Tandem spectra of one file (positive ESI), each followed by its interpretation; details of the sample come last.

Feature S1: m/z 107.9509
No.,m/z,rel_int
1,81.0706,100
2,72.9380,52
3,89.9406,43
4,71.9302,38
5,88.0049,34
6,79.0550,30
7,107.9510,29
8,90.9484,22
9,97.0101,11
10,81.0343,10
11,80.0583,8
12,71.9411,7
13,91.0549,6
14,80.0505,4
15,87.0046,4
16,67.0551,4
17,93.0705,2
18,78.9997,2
Reads as iron adduct ion (FeH4O3+). Retention time: 0.1 min.

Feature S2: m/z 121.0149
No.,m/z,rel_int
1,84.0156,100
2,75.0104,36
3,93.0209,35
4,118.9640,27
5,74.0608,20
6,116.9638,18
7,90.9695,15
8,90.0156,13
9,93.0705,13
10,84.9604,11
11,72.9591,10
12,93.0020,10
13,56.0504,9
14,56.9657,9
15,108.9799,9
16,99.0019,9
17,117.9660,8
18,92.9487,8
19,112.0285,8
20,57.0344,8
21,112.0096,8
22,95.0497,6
Mass differences fit CO to 93.0209, CH2O2 to 75.0104. Retention time: 0.1 min.

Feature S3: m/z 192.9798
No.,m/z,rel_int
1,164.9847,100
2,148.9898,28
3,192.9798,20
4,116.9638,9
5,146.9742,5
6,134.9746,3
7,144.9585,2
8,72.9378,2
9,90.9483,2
Likely inorganic or metal-containing ion. Retention time: 0.1 min.

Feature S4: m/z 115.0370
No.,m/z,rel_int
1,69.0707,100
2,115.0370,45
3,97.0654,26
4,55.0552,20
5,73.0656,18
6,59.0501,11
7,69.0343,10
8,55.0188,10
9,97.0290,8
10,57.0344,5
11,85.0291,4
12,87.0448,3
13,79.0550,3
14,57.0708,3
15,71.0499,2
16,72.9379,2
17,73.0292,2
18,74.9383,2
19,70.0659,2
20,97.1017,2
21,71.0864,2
Ion formula probably C3H8NaO3+. This ion alone may not settle the call. Some main peaks are unassigned, so the spectrum may be mixed. Retention time: 0.1 min.

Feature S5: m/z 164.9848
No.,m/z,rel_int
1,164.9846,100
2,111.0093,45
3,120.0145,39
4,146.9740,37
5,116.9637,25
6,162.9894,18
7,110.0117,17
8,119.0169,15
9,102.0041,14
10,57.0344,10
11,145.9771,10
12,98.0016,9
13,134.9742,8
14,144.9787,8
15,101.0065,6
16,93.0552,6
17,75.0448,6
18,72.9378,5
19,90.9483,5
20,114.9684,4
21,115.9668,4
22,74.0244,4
Mass differences fit H2O to 146.9740, HF to 144.9787, CH2O to 134.9742. Fragments with one fitting formula: 57.0344 C3H5O+. Retention time: 0.1 min.

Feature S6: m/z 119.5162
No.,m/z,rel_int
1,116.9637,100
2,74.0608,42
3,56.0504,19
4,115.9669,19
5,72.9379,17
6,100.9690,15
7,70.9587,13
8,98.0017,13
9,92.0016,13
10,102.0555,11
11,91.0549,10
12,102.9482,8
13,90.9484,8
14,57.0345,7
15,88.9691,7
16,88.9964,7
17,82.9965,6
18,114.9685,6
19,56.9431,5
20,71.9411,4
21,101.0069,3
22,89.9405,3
Not annotated. Retention time: 0.1 min.

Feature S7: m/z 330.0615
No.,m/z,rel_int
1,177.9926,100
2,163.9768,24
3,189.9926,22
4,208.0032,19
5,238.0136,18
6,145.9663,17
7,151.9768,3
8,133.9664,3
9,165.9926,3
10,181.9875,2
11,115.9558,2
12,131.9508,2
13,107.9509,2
Reads as iron adduct ion (FeC9H22O9+). Retention time: 0.1 min.

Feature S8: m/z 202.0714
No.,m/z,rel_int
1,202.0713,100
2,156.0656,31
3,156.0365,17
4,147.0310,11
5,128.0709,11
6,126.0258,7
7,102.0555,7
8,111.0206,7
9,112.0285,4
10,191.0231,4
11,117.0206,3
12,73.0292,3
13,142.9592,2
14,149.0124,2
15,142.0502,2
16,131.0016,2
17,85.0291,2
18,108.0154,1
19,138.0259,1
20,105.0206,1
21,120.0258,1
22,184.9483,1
Ion formula probably C8H12NO5+. Retention time: 0.1 min.
Peaks: m/z 202.0713 precursor; m/z 156.0656 C7H10NO3+ (loss of CH2O2); m/z 142.0502 C6H8NO3+ (loss of C2H4O2); m/z 128.0709 C6H10NO2+ (loss of C2H2O3); m/z 102.0555 C4H8NO2+ (loss of C4H4O3); m/z 85.0291 C4H5O2+ (loss of C4H7NO3); m/z 73.0292 C3H5O2+ (loss of C5H7NO3)

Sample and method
Source: Mus musculus
Mass spectrometer: Q-Exactive
Study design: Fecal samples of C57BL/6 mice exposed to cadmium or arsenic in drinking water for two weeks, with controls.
Time: 2 weeks exposure
Material: feces
Strain: C57BL/6
Method: nanoLC Q-Exactive positive DDA
Medium: drinking water
Dataset: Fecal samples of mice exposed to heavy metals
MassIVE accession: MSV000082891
